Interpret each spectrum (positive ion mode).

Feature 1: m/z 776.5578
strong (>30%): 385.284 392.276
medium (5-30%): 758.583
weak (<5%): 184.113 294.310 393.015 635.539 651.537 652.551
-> Best ion formula, uncertain: C45H79NO7P+. tR 1278 s.

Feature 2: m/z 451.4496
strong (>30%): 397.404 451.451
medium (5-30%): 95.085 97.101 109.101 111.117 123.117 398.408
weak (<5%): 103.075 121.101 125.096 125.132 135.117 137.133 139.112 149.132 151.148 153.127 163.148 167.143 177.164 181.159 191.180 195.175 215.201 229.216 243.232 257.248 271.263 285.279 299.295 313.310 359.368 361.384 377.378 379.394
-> Best ion formula, uncertain: C30H59O2+. This ion alone may not settle the call. (p = 0.51). tR 1376 s.
Annotated peaks: 451.451: C30H59O2+ (precursor); 397.404: C26H53O2+ (loss of C4H6); 379.394: C26H51O+ (loss of C4H8O); 377.378: C26H49O+ (loss of C4H10O); 167.143: C11H19O+; 163.148: C12H19+; 153.127: C10H17O+; 149.132: C11H17+; 139.112: C9H15O+; 137.133: C10H17+; 135.117: C10H15+; 125.132: C9H17+; 125.096: C8H13O+; 123.117: C9H15+; 111.117: C8H15+; 109.101: C8H13+; 103.075: C5H11O2+; 97.101: C7H13+; 95.085: C7H11+

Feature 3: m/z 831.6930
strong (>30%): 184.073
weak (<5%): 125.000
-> C47H96N2O7P+; most likely C47H95N2O7P as [M+H]+. No structure assigned. (p = 0.83). tR 1343 s.
Annotated peaks: 184.073: C5H15NO4P+; 125.000: C2H6O4P+

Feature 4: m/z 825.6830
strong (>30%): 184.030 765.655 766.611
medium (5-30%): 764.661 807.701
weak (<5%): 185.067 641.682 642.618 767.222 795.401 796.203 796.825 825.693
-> A weak lead: SM 43:3;O2, C48H93N2O6P, [M+H]+. A better scan would help confirm this. (p = 0.64). tR 1361 s.
Annotated peaks: 825.693: C48H94N2O6P+ (precursor); 766.611: C45H85NO6P+ (loss of C3H9N)

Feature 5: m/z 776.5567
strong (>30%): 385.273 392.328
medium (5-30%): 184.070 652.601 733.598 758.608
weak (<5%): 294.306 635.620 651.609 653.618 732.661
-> C45H79NO7P+; most likely C45H78NO7P as [M+H]+. No structure assigned. (p = 0.82). tR 1288 s.
Annotated peaks: 652.601: C44H78NO2+; 392.328: C21H47NO3P+; 385.273: C25H37O3+

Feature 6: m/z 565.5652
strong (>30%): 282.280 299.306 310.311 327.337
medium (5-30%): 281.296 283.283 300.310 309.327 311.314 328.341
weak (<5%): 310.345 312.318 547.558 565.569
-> Likely N-[2-(hexadecanoylamino)ethyl]octadecanamide, CCCCCCCCCCCCCCCCCC(=O)NCCNC(=O)CCCCCCCCCCCCCCC or a close isomer (C36H72N2O2, [M+H]+). Class: Fatty Acyls. (p = 0.73). tR 1358 s.
Possible structures for C36H72N2O2 [M+H]+ (probability): N-[2-(hexadecanoylamino)ethyl]octadecanamide, CCCCCCCCCCCCCCCCCC(=O)NCCNC(=O)CCCCCCCCCCCCCCC 0.73; something else 0.27
Annotated peaks: 565.569: C36H73N2O2+ (precursor); 327.337: C20H43N2O+; 310.311: C20H40NO+; 309.327: C20H41N2+; 299.306: C18H39N2O+; 282.280: C18H36NO+

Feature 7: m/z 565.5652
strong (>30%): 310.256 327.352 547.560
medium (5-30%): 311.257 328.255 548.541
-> Best ion formula, uncertain: C36H73N2O2+. tR 1358 s.

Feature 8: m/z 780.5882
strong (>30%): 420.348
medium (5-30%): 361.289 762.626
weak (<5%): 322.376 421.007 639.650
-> The ion is C45H83NO7P+. Class: Glycerophospholipids. A better scan would help confirm this. (p = 0.97). tR 1376 s.
Annotated peaks: 420.348: C26H46NO3+; 361.289: C27H37+

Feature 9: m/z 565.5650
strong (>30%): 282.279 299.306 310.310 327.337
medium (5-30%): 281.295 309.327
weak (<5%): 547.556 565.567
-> Likely N-[2-(hexadecanoylamino)ethyl]octadecanamide, CCCCCCCCCCCCCCCCCC(=O)NCCNC(=O)CCCCCCCCCCCCCCC or a close isomer (C36H72N2O2, [M+H]+). (p = 0.73). tR 1366 s.
Possible structures for C36H72N2O2 [M+H]+ (probability): N-[2-(hexadecanoylamino)ethyl]octadecanamide, CCCCCCCCCCCCCCCCCC(=O)NCCNC(=O)CCCCCCCCCCCCCCC 0.73; something else 0.27
Annotated peaks: 565.567: C36H73N2O2+ (precursor); 327.337: C20H43N2O+; 310.310: C20H40NO+; 309.327: C20H41N2+; 299.306: C18H39N2O+; 282.279: C18H36NO+; 281.295: C18H37N2+

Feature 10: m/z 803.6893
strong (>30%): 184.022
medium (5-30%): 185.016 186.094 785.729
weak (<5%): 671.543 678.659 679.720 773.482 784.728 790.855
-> Best ion formula, uncertain: C46H94N2O6P+. What was isolated is the M+2 isotope of that ion. tR 1402 s.

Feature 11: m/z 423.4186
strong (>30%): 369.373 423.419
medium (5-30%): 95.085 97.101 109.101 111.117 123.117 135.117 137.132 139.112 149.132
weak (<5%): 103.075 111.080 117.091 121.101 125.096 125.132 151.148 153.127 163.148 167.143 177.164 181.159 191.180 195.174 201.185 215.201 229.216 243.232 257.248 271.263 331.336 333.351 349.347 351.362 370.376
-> Ranked ion formulas (unconfirmed): C28H55O2+ (score 0.90, explains 96%). Top candidate: [M+H]+ of C28H54O2. Under C28H55O2+: fragments: 369.373 C24H49O2+, 351.362 C24H47O+, 349.347 C24H45O+, 177.164 C13H21+, 167.143 C11H19O+, 163.148 C12H19+, 153.127 C10H17O+, 149.132 C11H17+, 139.112 C9H15O+, 137.132 C10H17+, 135.117 C10H15+, 125.132 C9H17+, 125.096 C8H13O+, 123.117 C9H15+, 121.101 C9H13+, 111.117 C8H15+, 109.101 C8H13+, 103.075 C5H11O2+, 97.101 C7H13+, 95.085 C7H11+. tR 1290 s.

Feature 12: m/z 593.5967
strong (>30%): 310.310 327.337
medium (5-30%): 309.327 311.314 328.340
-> Likely CCCCCCCCCCCCCCCCCC(=O)NCCNC(=O)CCCCCCCCCCCCCCCCC or a close isomer (C38H76N2O2, [M+H]+). Class: Fatty Acyls. (p = 0.75). tR 1426 s.
Possible structures for C38H76N2O2 [M+H]+ (probability): CCCCCCCCCCCCCCCCCC(=O)NCCNC(=O)CCCCCCCCCCCCCCCCC 0.75; something else 0.25
Annotated peaks: 327.337: C20H43N2O+; 310.310: C20H40NO+; 309.327: C20H41N2+

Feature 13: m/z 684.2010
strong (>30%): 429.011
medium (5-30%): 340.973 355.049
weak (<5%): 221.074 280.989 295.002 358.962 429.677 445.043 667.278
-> Likely siloxane background ion. A better scan would help confirm this. (p = 0.93). tR 1296 s.

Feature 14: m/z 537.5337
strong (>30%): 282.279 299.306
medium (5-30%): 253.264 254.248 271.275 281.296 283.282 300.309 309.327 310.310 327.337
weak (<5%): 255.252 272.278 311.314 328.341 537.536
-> [M+H]+ of C34H68N2O2; a weak lead is N-[2-(hexadecanoylamino)ethyl]hexadecanamide, CCCCCCCCCCCCCCCC(=O)NCCNC(=O)CCCCCCCCCCCCCCC or something close to it. Class: Fatty Acyls. (p = 0.56). tR 1273 s.
Possible structures for C34H68N2O2 [M+H]+ (probability): N-[2-(hexadecanoylamino)ethyl]hexadecanamide, CCCCCCCCCCCCCCCC(=O)NCCNC(=O)CCCCCCCCCCCCCCC 0.56; CCCCCCCCCCCCCCCCCC(=O)NCCNC(=O)CCCCCCCCCCCCC (in silico) 0.04; something else 0.40
Annotated peaks: 537.536: C34H69N2O2+ (precursor); 327.337: C20H43N2O+; 310.310: C20H40NO+; 309.327: C20H41N2+; 299.306: C18H39N2O+; 282.279: C18H36NO+; 281.296: C18H37N2+; 271.275: C16H35N2O+; 254.248: C16H32NO+; 253.264: C16H33N2+

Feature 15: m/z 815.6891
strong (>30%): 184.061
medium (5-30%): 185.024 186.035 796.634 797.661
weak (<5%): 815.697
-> Best ion formula, uncertain: C47H94N2O6P+. What was isolated is the M+2 isotope of that ion. tR 1396 s.

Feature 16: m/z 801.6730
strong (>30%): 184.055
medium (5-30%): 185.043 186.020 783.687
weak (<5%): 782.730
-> Best ion formula, uncertain: C46H92N2O6P+. What was isolated is the M+2 isotope of that ion. tR 1364 s.

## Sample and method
Sample origin: Homo sapiens
Preparation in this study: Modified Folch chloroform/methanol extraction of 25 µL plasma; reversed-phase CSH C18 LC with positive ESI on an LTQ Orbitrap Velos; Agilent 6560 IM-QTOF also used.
Material: plasma
Extract: modified Folch chloroform/methanol
Method: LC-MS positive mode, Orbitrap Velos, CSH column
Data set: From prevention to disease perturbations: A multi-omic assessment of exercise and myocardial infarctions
